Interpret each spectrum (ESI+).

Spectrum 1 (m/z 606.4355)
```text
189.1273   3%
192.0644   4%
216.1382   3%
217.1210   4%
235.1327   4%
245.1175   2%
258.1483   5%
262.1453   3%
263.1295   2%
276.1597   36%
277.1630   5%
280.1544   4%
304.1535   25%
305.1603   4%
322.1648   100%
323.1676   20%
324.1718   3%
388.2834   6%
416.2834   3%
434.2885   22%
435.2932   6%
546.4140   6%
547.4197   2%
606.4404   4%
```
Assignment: Best ion formula, uncertain: C35H60NO7+. A better scan would help confirm this. Estimated probability 0.81. It comes off at 8.6 min.
Assigned peaks: m/z 192.0644 C10H10NO3+; m/z 217.1210 C14H17O2+; m/z 258.1483 C16H20NO2+; m/z 276.1597 C16H22NO3+; m/z 304.1535 C17H22NO4+; m/z 305.1603 C14H25O7+; m/z 322.1648 C17H24NO5+; m/z 388.2834 C24H38NO3+; m/z 434.2885 C25H40NO5+; m/z 546.4140 C33H56NO5+ loss of C2H4O2; m/z 606.4404 C35H60NO7+ precursor

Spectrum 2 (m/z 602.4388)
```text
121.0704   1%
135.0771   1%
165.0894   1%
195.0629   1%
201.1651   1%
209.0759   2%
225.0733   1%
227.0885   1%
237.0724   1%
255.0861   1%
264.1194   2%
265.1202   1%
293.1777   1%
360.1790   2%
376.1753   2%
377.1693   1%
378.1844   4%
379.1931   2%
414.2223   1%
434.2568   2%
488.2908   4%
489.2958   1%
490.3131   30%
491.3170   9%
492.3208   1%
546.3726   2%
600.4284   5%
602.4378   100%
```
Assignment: Best ion formula, uncertain: C34H61NNaO6+. A better scan would help confirm this. Estimated probability 0.85. It comes off at 8.8 min.
Assigned peaks: m/z 227.0885 C9H16NaO5+; m/z 264.1194 C12H19NNaO4+; m/z 360.1790 C18H27NNaO5+; m/z 490.3131 C26H45NNaO6+; m/z 602.4378 C34H61NNaO6+ precursor

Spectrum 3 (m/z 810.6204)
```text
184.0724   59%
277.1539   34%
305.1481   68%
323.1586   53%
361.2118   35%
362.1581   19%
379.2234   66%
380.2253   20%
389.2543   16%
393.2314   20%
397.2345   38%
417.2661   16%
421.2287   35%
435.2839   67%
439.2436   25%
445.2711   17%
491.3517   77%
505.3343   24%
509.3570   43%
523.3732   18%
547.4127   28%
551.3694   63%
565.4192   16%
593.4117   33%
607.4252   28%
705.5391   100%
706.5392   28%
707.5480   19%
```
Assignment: Unknown. It comes off at 8.9 min.

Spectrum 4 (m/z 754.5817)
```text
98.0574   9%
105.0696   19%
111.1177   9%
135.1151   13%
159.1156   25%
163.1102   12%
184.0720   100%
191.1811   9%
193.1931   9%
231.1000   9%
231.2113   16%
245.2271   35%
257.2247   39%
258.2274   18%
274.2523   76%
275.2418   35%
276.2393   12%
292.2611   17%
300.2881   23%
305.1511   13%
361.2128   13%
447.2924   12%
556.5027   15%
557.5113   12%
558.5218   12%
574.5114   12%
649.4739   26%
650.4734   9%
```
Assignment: By mass alone: 105.0696 C8H9+. It comes off at 8.5 min.

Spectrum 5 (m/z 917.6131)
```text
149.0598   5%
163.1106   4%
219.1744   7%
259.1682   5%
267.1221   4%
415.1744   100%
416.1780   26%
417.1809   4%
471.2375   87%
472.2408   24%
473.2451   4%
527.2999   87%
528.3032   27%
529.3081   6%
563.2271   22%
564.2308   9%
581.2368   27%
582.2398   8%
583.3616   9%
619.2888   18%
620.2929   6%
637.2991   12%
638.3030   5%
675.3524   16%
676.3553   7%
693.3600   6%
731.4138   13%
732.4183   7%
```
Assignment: Tentatively CC(C)(C)c1cc(CCC(=O)OCC(CO)(COC(=O)CCc2cc(C(C)(C)C)c(O)c(C(C)(C)C)c2)COC(=O)CCc2cc(C(C)(C)C)c(O)c(C(C)(C)C)c2)cc(C(C)(C)C)c1O (C56H84O10, [M+H]+). A better scan would help confirm this. Estimated probability 0.68. It comes off at 8.7 min.
Possible structures for C56H84O10 [M+H]+ (probability): CC(C)(C)c1cc(CCC(=O)OCC(CO)(COC(=O)CCc2cc(C(C)(C)C)c(O)c(C(C)(C)C)c2)COC(=O)CCc2cc(C(C)(C)C)c(O)c(C(C)(C)C)c2)cc(C(C)(C)C)c1O: 0.68; something else: 0.32
Assigned peaks: m/z 149.0598 C9H9O2+; m/z 219.1744 C15H23O+; m/z 259.1682 C17H23O2+; m/z 267.1221 C14H19O5+; m/z 415.1744 C23H27O7+; m/z 471.2375 C27H35O7+; m/z 527.2999 C31H43O7+; m/z 563.2271 C32H35O9+; m/z 581.2368 C32H37O10+; m/z 583.3616 C35H51O7+; m/z 619.2888 C36H43O9+; m/z 637.2991 C36H45O10+; m/z 675.3524 C40H51O9+; m/z 693.3600 C40H53O10+; m/z 731.4138 C44H59O9+

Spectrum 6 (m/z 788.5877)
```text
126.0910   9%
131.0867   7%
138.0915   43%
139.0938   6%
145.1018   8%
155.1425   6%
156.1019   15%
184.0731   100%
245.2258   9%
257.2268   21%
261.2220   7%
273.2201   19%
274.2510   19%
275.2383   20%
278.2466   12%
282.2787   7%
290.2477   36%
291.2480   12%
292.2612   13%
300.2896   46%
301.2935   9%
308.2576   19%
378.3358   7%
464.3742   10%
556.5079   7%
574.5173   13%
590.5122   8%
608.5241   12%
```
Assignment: Losses from the precursor: C6H12O6 to 608.5241. By mass alone: 156.1019 C8H14NO2+, 145.1018 C11H13+, 138.0915 C8H12NO+. It comes off at 8.4 min.

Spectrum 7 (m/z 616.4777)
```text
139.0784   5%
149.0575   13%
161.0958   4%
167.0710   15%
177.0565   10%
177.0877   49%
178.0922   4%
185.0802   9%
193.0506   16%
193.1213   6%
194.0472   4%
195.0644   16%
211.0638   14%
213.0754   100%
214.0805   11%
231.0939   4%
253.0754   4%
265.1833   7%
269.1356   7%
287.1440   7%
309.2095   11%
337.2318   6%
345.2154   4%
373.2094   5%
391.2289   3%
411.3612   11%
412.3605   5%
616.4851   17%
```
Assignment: Reads as siloxane background ion. A better scan would help confirm this. Estimated probability 0.93. It comes off at 8.7 min.

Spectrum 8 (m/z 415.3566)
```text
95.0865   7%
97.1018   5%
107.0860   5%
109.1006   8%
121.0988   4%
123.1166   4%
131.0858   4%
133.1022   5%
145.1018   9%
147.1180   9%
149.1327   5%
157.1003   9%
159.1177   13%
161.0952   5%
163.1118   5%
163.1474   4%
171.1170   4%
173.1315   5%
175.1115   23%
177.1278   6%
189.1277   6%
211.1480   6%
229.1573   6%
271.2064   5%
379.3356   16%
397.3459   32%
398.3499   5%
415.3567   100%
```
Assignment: C28H47O2+; most likely C28H46O2 as [M+H]+. No structure assigned. Class: Steroids and steroid derivatives. Estimated probability 0.84. It comes off at 8.4 min.
Possible structures for C28H46O2 [M+H]+ (probability): CC(C)C(C)CCC(C)C1CCC2C3C(C=O)=C4CC(O)CCC4(C)C3CCC12C: 0.17; 7-Ketocampesterol, CC(C)C(C)CCC(C)C1CCC2C3C(=O)C=C4CC(O)CCC4(C)C3CCC12C: 0.12; CCC(CCCC1CCC2C3C(=O)C=C4CC(O)CCC4(C)C3CCC12C)C(C)C: 0.03; something else: 0.68
Assigned peaks: m/z 97.1018 C7H13+; m/z 107.0860 C8H11+; m/z 109.1006 C8H13+; m/z 123.1166 C9H15+; m/z 131.0858 C10H11+; m/z 145.1018 C11H13+; m/z 149.1327 C11H17+; m/z 157.1003 C12H13+; m/z 159.1177 C12H15+; m/z 161.0952 C11H13O+; m/z 163.1118 C11H15O+; m/z 163.1474 C12H19+; m/z 171.1170 C13H15+; m/z 173.1315 C13H17+; m/z 175.1115 C12H15O+; m/z 177.1278 C12H17O+; m/z 189.1277 C13H17O+; m/z 211.1480 C16H19+; m/z 229.1573 C16H21O+; m/z 271.2064 C19H27O+; m/z 379.3356 C28H43+ loss of 2 H2O; m/z 397.3459 C28H45O+ loss of H2O; m/z 415.3567 C28H47O2+ precursor

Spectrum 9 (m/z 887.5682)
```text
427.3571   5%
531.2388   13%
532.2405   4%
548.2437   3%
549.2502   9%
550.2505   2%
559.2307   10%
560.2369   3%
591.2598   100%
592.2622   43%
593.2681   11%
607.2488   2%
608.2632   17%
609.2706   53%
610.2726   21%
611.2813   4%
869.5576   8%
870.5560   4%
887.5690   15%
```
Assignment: Best ion formula, uncertain: C55H75N4O6+. This ion alone may not settle the call. Estimated probability 0.55. It comes off at 8.5 min.
Assigned peaks: m/z 427.3571 C29H47O2+; m/z 531.2388 C33H31N4O3+; m/z 549.2502 C33H33N4O4+; m/z 559.2307 C34H31N4O4+; m/z 591.2598 C35H35N4O5+; m/z 608.2632 C35H36N4O6+•; m/z 609.2706 C35H37N4O6+; m/z 869.5576 C55H73N4O5+ loss of H2O; m/z 887.5690 C55H75N4O6+ precursor

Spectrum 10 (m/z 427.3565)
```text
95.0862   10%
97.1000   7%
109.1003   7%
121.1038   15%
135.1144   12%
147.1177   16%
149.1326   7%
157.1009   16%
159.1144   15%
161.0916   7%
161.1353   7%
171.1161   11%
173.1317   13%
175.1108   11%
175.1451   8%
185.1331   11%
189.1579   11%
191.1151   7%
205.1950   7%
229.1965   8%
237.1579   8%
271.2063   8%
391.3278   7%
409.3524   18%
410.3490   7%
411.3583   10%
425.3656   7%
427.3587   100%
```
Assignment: Ion formula C29H47O2+; adduct and structure open. A better scan would help confirm this. It comes off at 8.5 min.

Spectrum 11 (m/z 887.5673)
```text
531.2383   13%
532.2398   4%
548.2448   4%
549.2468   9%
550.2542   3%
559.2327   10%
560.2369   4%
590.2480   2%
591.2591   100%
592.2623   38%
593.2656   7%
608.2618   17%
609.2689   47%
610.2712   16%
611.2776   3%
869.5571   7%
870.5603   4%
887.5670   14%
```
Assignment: Best ion formula, uncertain: C55H75N4O6+. This ion alone may not settle the call. Estimated probability 0.62. It comes off at 8.6 min.
Assigned peaks: m/z 531.2383 C33H31N4O3+; m/z 548.2448 C35H34NO5+; m/z 549.2468 C33H33N4O4+; m/z 559.2327 C34H31N4O4+; m/z 591.2591 C35H35N4O5+; m/z 608.2618 C35H36N4O6+•; m/z 609.2689 C35H37N4O6+; m/z 869.5571 C55H73N4O5+ loss of H2O; m/z 887.5670 C55H75N4O6+ precursor

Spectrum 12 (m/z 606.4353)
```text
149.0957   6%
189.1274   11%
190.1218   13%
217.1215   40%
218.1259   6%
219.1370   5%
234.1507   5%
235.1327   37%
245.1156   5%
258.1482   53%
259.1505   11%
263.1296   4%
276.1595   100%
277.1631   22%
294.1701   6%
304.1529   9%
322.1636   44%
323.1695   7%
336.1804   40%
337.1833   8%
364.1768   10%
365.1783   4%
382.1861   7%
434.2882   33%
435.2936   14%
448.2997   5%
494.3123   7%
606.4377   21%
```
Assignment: Best ion formula, uncertain: C35H60NO7+. A better scan would help confirm this. Estimated probability 0.71. It comes off at 8.6 min.
Assigned peaks: m/z 149.0957 C10H13O+; m/z 189.1274 C13H17O+; m/z 190.1218 C12H16NO+; m/z 217.1215 C14H17O2+; m/z 219.1370 C14H19O2+; m/z 235.1327 C14H19O3+; m/z 258.1482 C16H20NO2+; m/z 276.1595 C16H22NO3+; m/z 294.1701 C16H24NO4+; m/z 304.1529 C17H22NO4+; m/z 322.1636 C17H24NO5+; m/z 336.1804 C18H26NO5+; m/z 364.1768 C19H26NO6+; m/z 382.1861 C19H28NO7+; m/z 434.2882 C25H40NO5+; m/z 494.3123 C27H44NO7+; m/z 606.4377 C35H60NO7+ precursor

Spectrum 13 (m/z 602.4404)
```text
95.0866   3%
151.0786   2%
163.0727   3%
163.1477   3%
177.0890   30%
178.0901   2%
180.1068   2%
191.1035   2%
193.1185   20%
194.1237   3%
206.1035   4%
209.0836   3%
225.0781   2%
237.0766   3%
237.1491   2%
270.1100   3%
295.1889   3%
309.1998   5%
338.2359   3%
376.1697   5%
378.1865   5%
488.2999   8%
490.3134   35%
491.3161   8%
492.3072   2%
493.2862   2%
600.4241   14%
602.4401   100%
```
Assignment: Best ion formula, uncertain: C34H61NNaO6+. A better scan would help confirm this. Estimated probability 0.82. It comes off at 8.9 min.
Assigned peaks: m/z 163.0727 C8H12NaO2+; m/z 163.1477 C12H19+; m/z 177.0890 C9H14NaO2+; m/z 191.1035 C10H16NaO2+; m/z 237.0766 C12H13O5+; m/z 237.1491 C14H21O3+; m/z 378.1865 C18H29NNaO6+; m/z 488.2999 C26H43NNaO6+; m/z 490.3134 C26H45NNaO6+; m/z 602.4401 C34H61NNaO6+ precursor

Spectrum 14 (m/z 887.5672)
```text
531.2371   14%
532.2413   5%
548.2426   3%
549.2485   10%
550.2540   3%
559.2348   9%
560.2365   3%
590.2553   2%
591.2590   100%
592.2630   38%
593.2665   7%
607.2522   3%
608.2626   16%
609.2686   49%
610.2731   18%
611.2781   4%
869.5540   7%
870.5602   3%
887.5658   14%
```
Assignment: Best ion formula, uncertain: C55H75N4O6+. This ion alone may not settle the call. Estimated probability 0.64. It comes off at 8.6 min.
Assigned peaks: m/z 531.2371 C33H31N4O3+; m/z 549.2485 C33H33N4O4+; m/z 559.2348 C34H31N4O4+; m/z 591.2590 C35H35N4O5+; m/z 608.2626 C35H36N4O6+•; m/z 609.2686 C35H37N4O6+; m/z 869.5540 C55H73N4O5+ loss of H2O

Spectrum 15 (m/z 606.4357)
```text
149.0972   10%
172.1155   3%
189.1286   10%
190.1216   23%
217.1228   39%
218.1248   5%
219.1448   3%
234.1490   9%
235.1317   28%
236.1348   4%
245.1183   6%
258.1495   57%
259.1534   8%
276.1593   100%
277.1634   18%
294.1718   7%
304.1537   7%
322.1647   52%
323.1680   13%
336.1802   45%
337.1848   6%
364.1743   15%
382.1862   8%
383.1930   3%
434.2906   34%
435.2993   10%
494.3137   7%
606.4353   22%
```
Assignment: Best ion formula, uncertain: C35H60NO7+. A better scan would help confirm this. Estimated probability 0.72. It comes off at 8.5 min.
Assigned peaks: m/z 190.1216 C12H16NO+; m/z 217.1228 C14H17O2+; m/z 234.1490 C14H20NO2+; m/z 235.1317 C14H19O3+; m/z 258.1495 C16H20NO2+; m/z 276.1593 C16H22NO3+; m/z 304.1537 C17H22NO4+; m/z 322.1647 C17H24NO5+; m/z 336.1802 C18H26NO5+; m/z 364.1743 C19H26NO6+; m/z 382.1862 C19H28NO7+; m/z 434.2906 C25H40NO5+; m/z 435.2993 C25H41NO5+•; m/z 606.4353 C35H60NO7+ precursor

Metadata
Source: Atta texana
MS platform: maXis
Sample: method: C18 reversed phase LC, maXis Q-TOF, ESI positive; material: fungus garden; extract: dichloromethane-methanol (2:1); setting: fungus garden layer B
Data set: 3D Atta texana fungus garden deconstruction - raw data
